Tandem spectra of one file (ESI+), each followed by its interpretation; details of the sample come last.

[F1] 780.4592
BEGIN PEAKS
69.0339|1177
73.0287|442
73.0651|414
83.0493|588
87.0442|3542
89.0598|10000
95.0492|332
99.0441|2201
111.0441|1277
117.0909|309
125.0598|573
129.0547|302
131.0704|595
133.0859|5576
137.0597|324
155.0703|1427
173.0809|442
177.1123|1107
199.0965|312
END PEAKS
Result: By mass alone: 89.0598 C4H9O2+, 87.0442 C4H7O2+, 69.0339 C4H5O+. tR 134 s.

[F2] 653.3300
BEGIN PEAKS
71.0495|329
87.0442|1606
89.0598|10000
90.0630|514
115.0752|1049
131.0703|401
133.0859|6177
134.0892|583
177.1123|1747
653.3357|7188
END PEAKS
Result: By mass alone: 89.0598 C4H9O2+, 87.0442 C4H7O2+. tR 127 s.

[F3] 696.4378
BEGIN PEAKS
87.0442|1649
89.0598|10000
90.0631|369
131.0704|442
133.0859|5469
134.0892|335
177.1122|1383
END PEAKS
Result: Likely HO-PEG15-OH, OCCOCCOCCOCCOCCOCCOCCOCCOCCOCCOCCOCCOCCOCCOCCO (C30H62O16, [M+NH4]+). Class: Organooxygen compounds. (p = 0.89). tR 132 s.
Annotated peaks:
  87.0442: C4H7O2+
  89.0598: C4H9O2+ (*CCOCCO)
  131.0704: C6H11O3+
  133.0859: C6H13O3+ (*CCOCCOCCO)
  177.1122: C8H17O4+ (*CCOCCOCCOCCO)
Ranked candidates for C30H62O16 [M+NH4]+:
  0.89 HO-PEG15-OH, OCCOCCOCCOCCOCCOCCOCCOCCOCCOCCOCCOCCOCCOCCOCCO
  0.11 other

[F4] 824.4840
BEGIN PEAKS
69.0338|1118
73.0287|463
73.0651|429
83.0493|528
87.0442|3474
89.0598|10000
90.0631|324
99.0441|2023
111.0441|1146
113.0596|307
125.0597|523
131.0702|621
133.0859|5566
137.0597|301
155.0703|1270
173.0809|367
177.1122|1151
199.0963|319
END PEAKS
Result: Tentative composition C36H74NO19+. (p = 0.59). tR 136 s.
Annotated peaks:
  69.0338: C4H5O+
  73.0287: C3H5O2+
  73.0651: C4H9O+
  83.0493: C5H7O+
  87.0442: C4H7O2+
  89.0598: C4H9O2+
  99.0441: C5H7O2+
  111.0441: C6H7O2+
  125.0597: C7H9O2+
  131.0702: C6H11O3+
  133.0859: C6H13O3+
  155.0703: C8H11O3+
  177.1122: C8H17O4+
Ranked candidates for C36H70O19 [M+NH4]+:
  0.09 OCCOCCOCCOCCOCCOCCOCCOCCOC1COC2C(OCCOCCOCCOCCOCCOCCOCCO)COC12 (in silico)
  0.03 OCCOCCOCCOCCOCCOCCOCCOCCOCCOC1COC2C(OCCOCCOCCOCCOCCOCCO)COC12 (in silico)
  0.88 other

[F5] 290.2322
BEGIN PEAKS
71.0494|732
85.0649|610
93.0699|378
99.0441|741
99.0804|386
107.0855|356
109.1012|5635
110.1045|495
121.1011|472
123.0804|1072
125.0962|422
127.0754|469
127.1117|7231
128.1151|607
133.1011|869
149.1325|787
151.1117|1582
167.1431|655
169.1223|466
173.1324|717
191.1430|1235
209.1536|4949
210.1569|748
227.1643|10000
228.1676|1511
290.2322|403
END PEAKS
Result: Ion C15H32NO4+, likely [M+NH4]+ of C15H28O4; structure open. (p = 0.85). tR 132 s.
Annotated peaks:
  71.0494: C4H7O+
  85.0649: C5H9O+
  99.0441: C5H7O2+
  109.1012: C8H13+
  121.1011: C9H13+
  123.0804: C8H11O+
  125.0962: C8H13O+
  127.0754: C7H11O2+
  127.1117: C8H15O+
  133.1011: C10H13+
  149.1325: C11H17+
  151.1117: C10H15O+
  173.1324: C13H17+
  191.1430: C13H19O+ loss of C2H13NO3
  209.1536: C13H21O2+ loss of C2H11NO2
  227.1643: C13H23O3+ loss of C2H9NO
  290.2322: C15H32NO4+ precursor

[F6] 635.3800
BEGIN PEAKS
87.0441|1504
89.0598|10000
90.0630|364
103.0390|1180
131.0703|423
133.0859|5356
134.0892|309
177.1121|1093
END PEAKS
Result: Likely HO-PEG14-OH, OCCOCCOCCOCCOCCOCCOCCOCCOCCOCCOCCOCCOCCOCCO (C28H58O15, [M+H]+). Class: Organooxygen compounds. (p = 0.83). tR 131 s.
Annotated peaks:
  87.0441: C4H7O2+
  89.0598: C4H9O2+ (*CCOCCO)
  103.0390: C4H7O3+
  131.0703: C6H11O3+
  133.0859: C6H13O3+ (*CCOCCOCCO)
  177.1121: C8H17O4+ (*CCOCCOCCOCCO)
Ranked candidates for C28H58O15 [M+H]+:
  0.83 HO-PEG14-OH, OCCOCCOCCOCCOCCOCCOCCOCCOCCOCCOCCOCCOCCOCCO
  0.17 other

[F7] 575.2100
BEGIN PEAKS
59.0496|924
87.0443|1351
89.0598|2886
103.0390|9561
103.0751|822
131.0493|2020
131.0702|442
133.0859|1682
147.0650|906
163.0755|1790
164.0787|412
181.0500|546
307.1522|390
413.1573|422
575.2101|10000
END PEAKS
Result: [M+Na]+ of C27H36O12; a weak lead is Lyoniside, COc1cc(C2c3c(cc(OC)c(O)c3OC)CC(CO)C2COC2OCC(O)C(O)C2O)cc(OC)c1O or something close to it. (p = 0.57). tR 128 s.
Annotated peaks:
  59.0496: C3H7O+
  87.0443: C4H7O2+
  89.0598: C4H9O2+
  103.0390: C4H7O3+
  103.0751: C5H11O2+
  131.0493: C9H7O+
  131.0702: C6H11O3+
  133.0859: C6H13O3+
  147.0650: C6H11O4+
  163.0755: C10H11O2+
  181.0500: C9H9O4+
  413.1573: C21H26NaO7+
  575.2101: C27H36NaO12+ precursor
Ranked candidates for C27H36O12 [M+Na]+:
  0.33 Lyoniside, COc1cc(C2c3c(cc(OC)c(O)c3OC)CC(CO)C2COC2OCC(O)C(O)C2O)cc(OC)c1O
  0.67 other

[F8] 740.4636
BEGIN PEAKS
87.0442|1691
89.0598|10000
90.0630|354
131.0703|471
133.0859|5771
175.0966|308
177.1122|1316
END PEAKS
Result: Likely HO-PEG16-OH, OCCOCCOCCOCCOCCOCCOCCOCCOCCOCCOCCOCCOCCOCCOCCOCCO (C32H66O17, [M+NH4]+). Class: Organooxygen compounds. (p = 0.84). tR 135 s.
Annotated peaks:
  87.0442: C4H7O2+
  89.0598: C4H9O2+ (*CCOCCO)
  131.0703: C6H11O3+
  133.0859: C6H13O3+ (*CCOCCOCCO)
  177.1122: C8H17O4+ (*CCOCCOCCOCCO)
Ranked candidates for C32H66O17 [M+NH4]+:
  0.84 HO-PEG16-OH, OCCOCCOCCOCCOCCOCCOCCOCCOCCOCCOCCOCCOCCOCCOCCOCCO
  0.16 other

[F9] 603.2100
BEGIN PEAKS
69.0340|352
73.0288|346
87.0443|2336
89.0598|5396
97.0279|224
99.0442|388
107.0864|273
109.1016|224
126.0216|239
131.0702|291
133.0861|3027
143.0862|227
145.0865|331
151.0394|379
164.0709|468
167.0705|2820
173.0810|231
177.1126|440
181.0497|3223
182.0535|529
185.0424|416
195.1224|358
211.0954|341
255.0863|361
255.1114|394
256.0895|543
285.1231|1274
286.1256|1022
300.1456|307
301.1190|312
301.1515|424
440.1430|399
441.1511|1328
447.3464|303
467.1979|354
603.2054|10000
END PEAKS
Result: By mass alone: 145.0865 C7H13O3+, 107.0864 C8H11+, 89.0598 C4H9O2+, 87.0443 C4H7O2+, 73.0288 C3H5O2+, 69.0340 C4H5O+. tR 137 s.

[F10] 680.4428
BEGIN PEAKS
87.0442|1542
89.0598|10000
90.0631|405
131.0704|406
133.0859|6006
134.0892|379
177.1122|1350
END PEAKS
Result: Ion C30H66NO15+, likely [M+NH4]+ of C30H62O15; structure open. Class: Organooxygen compounds. (p = 0.87). tR 131 s.
Annotated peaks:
  87.0442: C4H7O2+
  89.0598: C4H9O2+
  131.0704: C6H11O3+
  133.0859: C6H13O3+
  177.1122: C8H17O4+
Ranked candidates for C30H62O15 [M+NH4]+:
  0.43 CCOCCOCCOCCOCCOCCOCCOCCOCCOCCOCCOCCOCCOCCOCCO
  0.17 OCCOCCOCCOCCOCCOCCOCCCCOCCOCCOCCOCCOCCOCCOCCO
  0.40 other

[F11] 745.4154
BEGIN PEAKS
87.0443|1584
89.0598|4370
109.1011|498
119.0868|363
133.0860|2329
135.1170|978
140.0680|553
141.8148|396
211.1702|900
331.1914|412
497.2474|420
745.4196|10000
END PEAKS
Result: Tentatively HO-PEG16-OH, OCCOCCOCCOCCOCCOCCOCCOCCOCCOCCOCCOCCOCCOCCOCCOCCO (C32H66O17, [M+Na]+). (p = 0.58). tR 137 s.
Annotated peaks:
  87.0443: C4H7O2+
  89.0598: C4H9O2+
  109.1011: C8H13+
  133.0860: C6H13O3+
  135.1170: C10H15+
  211.1702: C13H23O2+
  331.1914: C20H27O4+
  745.4196: C32H66NaO17+ precursor
Ranked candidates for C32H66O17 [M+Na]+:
  0.58 HO-PEG16-OH, OCCOCCOCCOCCOCCOCCOCCOCCOCCOCCOCCOCCOCCOCCOCCOCCO
  0.05 CCOC(O)COCCOCCOCCOCCOCCOCCOCCOCCOCCOCCOCCOCCOCCOCCO
  0.37 other

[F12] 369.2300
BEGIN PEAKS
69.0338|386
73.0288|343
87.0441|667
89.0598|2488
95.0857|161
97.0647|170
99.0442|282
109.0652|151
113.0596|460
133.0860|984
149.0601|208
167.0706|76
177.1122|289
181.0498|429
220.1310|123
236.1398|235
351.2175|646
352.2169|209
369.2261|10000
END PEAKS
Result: Formula candidates: C17H37O6S+, score 0.10. By mass alone: 109.0652 C7H9O+, 95.0857 C7H11+, 89.0598 C4H9O2+, 87.0441 C4H7O2+, 73.0288 C3H5O2+, 69.0338 C4H5O+. tR 127 s.

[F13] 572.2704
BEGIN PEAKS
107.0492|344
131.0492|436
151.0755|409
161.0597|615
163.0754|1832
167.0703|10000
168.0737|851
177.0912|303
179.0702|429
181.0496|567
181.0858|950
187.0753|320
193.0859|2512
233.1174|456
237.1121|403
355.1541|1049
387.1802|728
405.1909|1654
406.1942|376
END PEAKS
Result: [M+NH4]+ of C27H38O12; a weak lead is Ssioriside, COc1cc(CC(CO)C(COC2OCC(O)C(O)C2O)Cc2cc(OC)c(O)c(OC)c2)cc(OC)c1O or something close to it. Class: Lignan glycosides. (p = 0.69). tR 132 s.
Annotated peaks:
  131.0492: C9H7O+
  151.0755: C9H11O2+
  161.0597: C10H9O2+
  163.0754: C10H11O2+
  167.0703: C9H11O3+
  179.0702: C10H11O3+
  181.0496: C9H9O4+
  181.0858: C10H13O3+
  193.0859: C11H13O3+
  233.1174: C14H17O3+
  237.1121: C13H17O4+
  405.1909: C22H29O7+
Ranked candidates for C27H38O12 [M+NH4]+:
  0.69 Ssioriside, COc1cc(CC(CO)C(COC2OCC(O)C(O)C2O)Cc2cc(OC)c(O)c(OC)c2)cc(OC)c1O
  0.31 other

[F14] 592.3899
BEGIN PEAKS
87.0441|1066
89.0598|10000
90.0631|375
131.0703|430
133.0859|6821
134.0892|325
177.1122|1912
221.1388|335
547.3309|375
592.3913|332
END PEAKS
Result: Ion C26H58NO13+, likely [M+NH4]+ of C26H54O13; structure open. Class: Organooxygen compounds. (p = 0.77). tR 126 s.
Annotated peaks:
  87.0441: C4H7O2+
  89.0598: C4H9O2+
  131.0703: C6H11O3+
  133.0859: C6H13O3+
  177.1122: C8H17O4+
  592.3913: C26H58NO13+ precursor
Ranked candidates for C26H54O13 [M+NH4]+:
  0.43 CCOCCOCCOCCOCCOCCOCCOCCOCCOCCOCCOCCOCCO
  0.05 OCCOCCOCCOCCOCCOCCCCOCCOCCOCCOCCOCCOCCO
  0.52 other

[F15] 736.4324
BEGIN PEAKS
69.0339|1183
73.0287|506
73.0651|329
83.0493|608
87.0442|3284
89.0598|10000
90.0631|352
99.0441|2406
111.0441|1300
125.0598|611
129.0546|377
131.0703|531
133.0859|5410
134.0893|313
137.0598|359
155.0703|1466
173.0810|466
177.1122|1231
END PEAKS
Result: Ion C32H66NO17+, likely [M+NH4]+ of C32H62O17; structure open. (p = 0.88). tR 132 s.
Annotated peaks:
  69.0339: C4H5O+
  73.0287: C3H5O2+
  83.0493: C5H7O+
  87.0442: C4H7O2+
  89.0598: C4H9O2+
  99.0441: C5H7O2+
  111.0441: C6H7O2+
  125.0598: C7H9O2+
  131.0703: C6H11O3+
  133.0859: C6H13O3+
  155.0703: C8H11O3+
  173.0810: C8H13O4+
  177.1122: C8H17O4+
Ranked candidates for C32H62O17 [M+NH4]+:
  0.12 OCCOCCOCCOCCOCCOCCOCCOC1COC2C(OCCOCCOCCOCCOCCOCCO)COC12 (in silico)
  0.88 other

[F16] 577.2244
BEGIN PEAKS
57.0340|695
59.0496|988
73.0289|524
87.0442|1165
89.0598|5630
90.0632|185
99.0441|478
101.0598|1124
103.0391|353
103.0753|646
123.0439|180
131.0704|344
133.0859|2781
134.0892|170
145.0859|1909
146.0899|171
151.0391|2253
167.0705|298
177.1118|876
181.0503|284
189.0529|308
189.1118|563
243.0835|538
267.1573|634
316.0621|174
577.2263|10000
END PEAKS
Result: Tentative composition C27H38NaO12+. (p = 0.63). tR 133 s.
Annotated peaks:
  57.0340: C3H5O+
  59.0496: C3H7O+
  73.0289: C3H5O2+
  87.0442: C4H7O2+
  89.0598: C4H9O2+
  99.0441: C5H7O2+
  101.0598: C5H9O2+
  103.0391: C4H7O3+
  103.0753: C5H11O2+
  131.0704: C6H11O3+
  133.0859: C6H13O3+
  145.0859: C7H13O3+
  151.0391: C8H7O3+
  167.0705: C9H11O3+
  177.1118: C8H17O4+
  181.0503: C9H9O4+
  189.0529: C9H10NaO3+
  189.1118: C9H17O4+
  243.0835: C9H16NaO6+
  267.1573: C13H24NaO4+
  577.2263: C27H38NaO12+ precursor

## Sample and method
Source: Homo sapiens
Mass spectrometer: Q Exactive
Study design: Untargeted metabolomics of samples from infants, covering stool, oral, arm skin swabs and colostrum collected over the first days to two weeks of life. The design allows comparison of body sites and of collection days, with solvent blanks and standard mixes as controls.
Material: feces
Method: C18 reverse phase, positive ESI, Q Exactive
Extract: ethanol-water (9:1)
Time: day 6
MassIVE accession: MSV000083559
